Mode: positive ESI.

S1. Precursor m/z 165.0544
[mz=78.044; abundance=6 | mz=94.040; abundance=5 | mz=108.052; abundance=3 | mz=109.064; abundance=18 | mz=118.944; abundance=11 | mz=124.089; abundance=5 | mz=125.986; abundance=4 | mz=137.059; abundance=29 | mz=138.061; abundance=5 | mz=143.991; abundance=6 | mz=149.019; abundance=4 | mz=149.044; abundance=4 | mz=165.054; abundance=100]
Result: Mass differences fit CO to 137.059. Composition C9H9O3+; not identified further. This scan alone may not settle the call. tR 1.5 min.

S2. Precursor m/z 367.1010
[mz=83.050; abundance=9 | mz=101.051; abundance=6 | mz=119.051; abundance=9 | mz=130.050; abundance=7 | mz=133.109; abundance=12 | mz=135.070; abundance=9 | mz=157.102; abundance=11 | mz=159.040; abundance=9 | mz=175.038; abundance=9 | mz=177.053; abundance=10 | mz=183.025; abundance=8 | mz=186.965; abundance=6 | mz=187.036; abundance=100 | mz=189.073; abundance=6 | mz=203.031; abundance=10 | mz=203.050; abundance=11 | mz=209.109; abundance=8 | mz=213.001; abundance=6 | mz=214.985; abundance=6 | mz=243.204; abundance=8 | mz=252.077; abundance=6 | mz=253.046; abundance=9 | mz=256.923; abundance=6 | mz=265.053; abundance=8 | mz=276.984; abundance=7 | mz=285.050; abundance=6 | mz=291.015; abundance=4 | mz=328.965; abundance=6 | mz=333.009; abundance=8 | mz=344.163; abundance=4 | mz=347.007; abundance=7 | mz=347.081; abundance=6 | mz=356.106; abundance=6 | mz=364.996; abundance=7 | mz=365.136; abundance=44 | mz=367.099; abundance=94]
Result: Mass differences fit C6H12O6 to 187.036. Best ion formula, uncertain: C15H20NaO9+. This scan alone may not settle the call. tR 1.5 min.

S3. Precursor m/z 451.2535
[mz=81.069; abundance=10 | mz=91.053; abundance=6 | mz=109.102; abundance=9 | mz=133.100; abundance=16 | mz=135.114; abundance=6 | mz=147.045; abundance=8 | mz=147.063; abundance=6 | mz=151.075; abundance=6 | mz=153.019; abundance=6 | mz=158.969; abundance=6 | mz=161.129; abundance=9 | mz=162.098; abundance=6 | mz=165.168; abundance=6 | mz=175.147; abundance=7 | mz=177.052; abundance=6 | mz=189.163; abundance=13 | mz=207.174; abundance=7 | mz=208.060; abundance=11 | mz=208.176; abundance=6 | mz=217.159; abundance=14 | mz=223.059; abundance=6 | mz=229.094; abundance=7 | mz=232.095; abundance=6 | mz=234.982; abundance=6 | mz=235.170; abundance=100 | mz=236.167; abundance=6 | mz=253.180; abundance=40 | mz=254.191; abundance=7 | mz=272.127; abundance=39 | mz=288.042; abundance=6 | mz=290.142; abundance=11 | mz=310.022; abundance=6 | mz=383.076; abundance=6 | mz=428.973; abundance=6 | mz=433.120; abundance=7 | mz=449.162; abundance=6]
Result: Peaks explained: 253.180 C15H25O3+, 235.170 C15H23O2+, 217.159 C15H21O+, 189.163 C14H21+, 133.100 C10H13+, 81.069 C6H9+. Best ion formula, uncertain: C21H39O10+. tR 1.5 min.
Ranked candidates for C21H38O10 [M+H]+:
- Atractyloside B, CC(C)(OC1OC(CO)C(O)C(O)C1O)C1CCC(O)(CO)C2CC(O)C(C)(O)C2C1 0.09
- CC(C)(O)C1CCC(O)(COC2OC(CO)C(O)C(O)C2O)C2CC(O)C(C)(O)C2C1 0.03
- other 0.88

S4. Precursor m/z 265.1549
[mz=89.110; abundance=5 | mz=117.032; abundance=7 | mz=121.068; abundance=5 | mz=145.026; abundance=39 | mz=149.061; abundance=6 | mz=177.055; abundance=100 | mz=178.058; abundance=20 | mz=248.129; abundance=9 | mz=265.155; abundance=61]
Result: Likely formula C14H20N2O3 ([M+H]+, ion C14H21N2O3+). This scan alone may not settle the call. tR 1.5 min.
Ranked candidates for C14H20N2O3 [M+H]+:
- Feruloylputrescine, COc1cc(C=CC(=O)NCCCCN)ccc1O 0.16
- COc1ccc(C=CC(=O)NCCCCN)cc1O 0.11
- other 0.73

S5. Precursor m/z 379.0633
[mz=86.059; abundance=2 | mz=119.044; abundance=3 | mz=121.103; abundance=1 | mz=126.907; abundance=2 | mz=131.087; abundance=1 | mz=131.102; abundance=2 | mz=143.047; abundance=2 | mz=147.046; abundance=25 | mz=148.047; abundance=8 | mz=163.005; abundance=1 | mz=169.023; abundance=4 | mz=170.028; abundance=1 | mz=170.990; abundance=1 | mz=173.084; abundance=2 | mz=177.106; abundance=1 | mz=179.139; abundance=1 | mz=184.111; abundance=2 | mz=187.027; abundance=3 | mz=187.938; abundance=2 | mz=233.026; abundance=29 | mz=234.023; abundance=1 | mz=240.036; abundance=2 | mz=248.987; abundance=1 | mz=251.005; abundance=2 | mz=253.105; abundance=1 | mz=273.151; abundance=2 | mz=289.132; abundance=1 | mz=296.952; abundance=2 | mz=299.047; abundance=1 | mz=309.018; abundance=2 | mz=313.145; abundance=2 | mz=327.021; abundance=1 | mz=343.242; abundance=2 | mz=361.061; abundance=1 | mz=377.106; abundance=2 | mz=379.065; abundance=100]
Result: Best ion formula, uncertain: C15H16NaO10+. This scan alone may not settle the call. tR 1.5 min.

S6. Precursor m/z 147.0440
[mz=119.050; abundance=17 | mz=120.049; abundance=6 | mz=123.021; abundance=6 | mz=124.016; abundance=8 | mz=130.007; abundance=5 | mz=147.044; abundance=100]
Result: Composition C9H7O2+; not identified further. tR 1.6 min.

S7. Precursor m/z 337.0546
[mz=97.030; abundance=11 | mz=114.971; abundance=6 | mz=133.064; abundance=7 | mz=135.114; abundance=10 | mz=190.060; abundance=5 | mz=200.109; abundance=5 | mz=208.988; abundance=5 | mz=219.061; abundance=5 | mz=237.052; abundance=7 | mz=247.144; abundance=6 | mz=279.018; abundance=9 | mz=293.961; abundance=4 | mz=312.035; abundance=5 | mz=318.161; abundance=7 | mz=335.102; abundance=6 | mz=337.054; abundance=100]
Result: Composition C13H14NaO9+; not identified further. Another ion of the same compound would help confirm this. tR 1.6 min.

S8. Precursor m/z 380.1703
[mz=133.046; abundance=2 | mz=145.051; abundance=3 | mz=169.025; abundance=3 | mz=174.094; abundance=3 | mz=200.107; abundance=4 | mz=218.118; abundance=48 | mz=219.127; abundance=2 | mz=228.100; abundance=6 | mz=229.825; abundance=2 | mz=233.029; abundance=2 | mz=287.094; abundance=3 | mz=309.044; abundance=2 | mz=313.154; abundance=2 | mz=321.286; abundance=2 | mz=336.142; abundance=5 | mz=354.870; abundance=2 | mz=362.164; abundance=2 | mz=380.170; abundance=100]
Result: Mass differences fit C6H10O5 to 218.118. Fragments: 336.142 C17H22NO6+, 228.100 C14H14NO2+, 218.118 C13H16NO2+, 200.107 C13H14NO+. Best ion formula, uncertain: C19H26NO7+. tR 1.6 min.

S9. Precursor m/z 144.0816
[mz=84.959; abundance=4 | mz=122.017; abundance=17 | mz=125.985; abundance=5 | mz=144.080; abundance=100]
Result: Best ion formula, uncertain: C10H10N+. This scan alone may not settle the call. tR 1.6 min.

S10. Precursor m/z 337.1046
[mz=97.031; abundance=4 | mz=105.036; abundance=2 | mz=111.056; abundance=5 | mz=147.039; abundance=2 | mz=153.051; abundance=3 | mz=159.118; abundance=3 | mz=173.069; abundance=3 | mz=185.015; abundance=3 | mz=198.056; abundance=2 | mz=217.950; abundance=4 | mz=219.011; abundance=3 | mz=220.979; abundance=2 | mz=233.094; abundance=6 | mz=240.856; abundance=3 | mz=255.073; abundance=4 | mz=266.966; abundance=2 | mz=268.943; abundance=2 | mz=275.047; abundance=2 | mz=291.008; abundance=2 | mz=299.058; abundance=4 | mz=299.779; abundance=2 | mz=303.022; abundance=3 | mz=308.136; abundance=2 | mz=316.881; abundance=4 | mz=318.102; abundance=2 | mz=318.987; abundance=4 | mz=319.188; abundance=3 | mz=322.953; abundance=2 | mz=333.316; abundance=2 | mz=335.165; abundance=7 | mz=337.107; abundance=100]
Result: Best ion formula, uncertain: C18H18NaO5+. This scan alone may not settle the call. tR 1.6 min.

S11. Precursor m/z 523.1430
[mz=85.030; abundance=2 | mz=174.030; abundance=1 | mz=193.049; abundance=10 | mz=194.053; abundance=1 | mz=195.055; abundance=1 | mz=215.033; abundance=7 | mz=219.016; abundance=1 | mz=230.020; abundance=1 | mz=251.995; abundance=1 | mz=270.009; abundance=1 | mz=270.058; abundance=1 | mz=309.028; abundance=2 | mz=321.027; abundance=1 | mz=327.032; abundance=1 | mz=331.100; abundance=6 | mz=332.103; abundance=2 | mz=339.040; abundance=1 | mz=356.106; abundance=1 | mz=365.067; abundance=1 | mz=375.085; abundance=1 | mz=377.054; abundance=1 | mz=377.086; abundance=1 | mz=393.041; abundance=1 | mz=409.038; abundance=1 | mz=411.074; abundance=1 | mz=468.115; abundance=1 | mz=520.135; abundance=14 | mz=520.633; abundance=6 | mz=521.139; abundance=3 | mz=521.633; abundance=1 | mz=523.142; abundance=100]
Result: Fragment formulas: 409.038 C15H14NaO12+, 393.041 C15H14NaO11+, 193.049 C10H9O4+, 85.030 C4H5O2+. Composition C22H28NaO13+; not identified further. tR 1.7 min.

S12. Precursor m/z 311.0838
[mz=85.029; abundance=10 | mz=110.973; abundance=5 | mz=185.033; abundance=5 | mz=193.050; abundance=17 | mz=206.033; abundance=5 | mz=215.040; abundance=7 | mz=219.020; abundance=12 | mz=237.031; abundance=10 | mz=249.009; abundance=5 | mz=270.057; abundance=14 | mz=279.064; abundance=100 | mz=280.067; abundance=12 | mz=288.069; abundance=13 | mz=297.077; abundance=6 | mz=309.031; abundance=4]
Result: Likely metal adduct ion. tR 1.7 min.

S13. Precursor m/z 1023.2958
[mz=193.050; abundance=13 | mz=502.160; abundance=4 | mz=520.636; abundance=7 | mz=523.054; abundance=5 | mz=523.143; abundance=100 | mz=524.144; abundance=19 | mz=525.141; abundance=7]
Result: Composition C44H56NaO26+; not identified further. Much of the strong signal is not assigned to this ion. tR 1.7 min.

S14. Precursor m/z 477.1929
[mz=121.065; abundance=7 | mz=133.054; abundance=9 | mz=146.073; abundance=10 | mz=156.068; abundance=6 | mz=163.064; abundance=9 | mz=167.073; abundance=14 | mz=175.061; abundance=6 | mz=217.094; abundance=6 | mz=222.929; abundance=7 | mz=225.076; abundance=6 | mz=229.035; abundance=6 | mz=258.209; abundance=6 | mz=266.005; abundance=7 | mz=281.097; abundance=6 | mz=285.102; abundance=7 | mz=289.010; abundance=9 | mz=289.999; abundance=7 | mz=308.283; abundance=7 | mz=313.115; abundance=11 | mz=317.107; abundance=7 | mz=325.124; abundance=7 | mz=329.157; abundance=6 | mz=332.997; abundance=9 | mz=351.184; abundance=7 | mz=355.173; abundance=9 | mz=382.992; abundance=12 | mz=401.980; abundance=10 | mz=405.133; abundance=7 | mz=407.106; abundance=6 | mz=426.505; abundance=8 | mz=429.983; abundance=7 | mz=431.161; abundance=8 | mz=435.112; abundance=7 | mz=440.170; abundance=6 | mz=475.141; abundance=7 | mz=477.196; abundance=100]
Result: Best ion formula, uncertain: C19H34NaO12+. Another ion of the same compound would help confirm this. tR 1.8 min.

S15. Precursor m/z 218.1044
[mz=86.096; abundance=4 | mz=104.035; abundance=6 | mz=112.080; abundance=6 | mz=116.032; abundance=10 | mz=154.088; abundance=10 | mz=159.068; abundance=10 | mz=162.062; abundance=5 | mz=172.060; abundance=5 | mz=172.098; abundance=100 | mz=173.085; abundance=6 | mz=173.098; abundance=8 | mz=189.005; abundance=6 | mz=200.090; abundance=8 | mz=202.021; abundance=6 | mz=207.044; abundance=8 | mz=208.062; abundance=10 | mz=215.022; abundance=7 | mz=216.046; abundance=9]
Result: Mass differences fit CH2O2 to 172.098. Main product ions: 200.090 C9H14NO4+, 172.098 C8H14NO3+, 104.035 C3H6NO3+. Best ion formula, uncertain: C9H16NO5+. Class: Carboxylic acids and derivatives. tR 1.8 min.
Ranked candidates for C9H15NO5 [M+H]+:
- 2-[(2-carboxyacetyl)amino]-4-methylpentanoic acid, CC(C)CC(NC(=O)CC(=O)O)C(=O)O (in silico) 0.11
- other 0.89

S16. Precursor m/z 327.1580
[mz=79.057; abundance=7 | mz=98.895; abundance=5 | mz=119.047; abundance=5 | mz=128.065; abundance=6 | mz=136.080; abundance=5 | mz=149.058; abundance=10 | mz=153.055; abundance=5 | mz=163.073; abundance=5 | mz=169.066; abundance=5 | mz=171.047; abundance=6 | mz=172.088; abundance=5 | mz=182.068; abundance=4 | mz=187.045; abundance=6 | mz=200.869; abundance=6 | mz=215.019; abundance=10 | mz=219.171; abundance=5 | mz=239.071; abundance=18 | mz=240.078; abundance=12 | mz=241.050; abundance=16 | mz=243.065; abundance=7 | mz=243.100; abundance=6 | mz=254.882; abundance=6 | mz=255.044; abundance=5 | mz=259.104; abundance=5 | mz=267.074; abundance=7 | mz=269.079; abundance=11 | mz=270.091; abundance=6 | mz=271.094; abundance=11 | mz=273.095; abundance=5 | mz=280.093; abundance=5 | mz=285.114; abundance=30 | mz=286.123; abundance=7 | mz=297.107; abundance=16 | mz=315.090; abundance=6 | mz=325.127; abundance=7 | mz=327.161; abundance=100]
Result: Mass differences fit C4H8 to 271.094. Fragments: 285.114 C17H17O4+, 241.050 C14H9O4+, 239.071 C15H11O3+. Best ion formula, uncertain: C20H23O4+. tR 1.8 min.

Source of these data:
Organism: Citrus sinensis
MS platform: maXis 4G
Preparation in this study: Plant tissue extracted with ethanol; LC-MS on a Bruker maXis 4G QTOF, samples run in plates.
Health: Sick
Genotype: rootstock: Swingle
Material: Roots
Strain: Hamlin
Hlb disease rating: 3
Project: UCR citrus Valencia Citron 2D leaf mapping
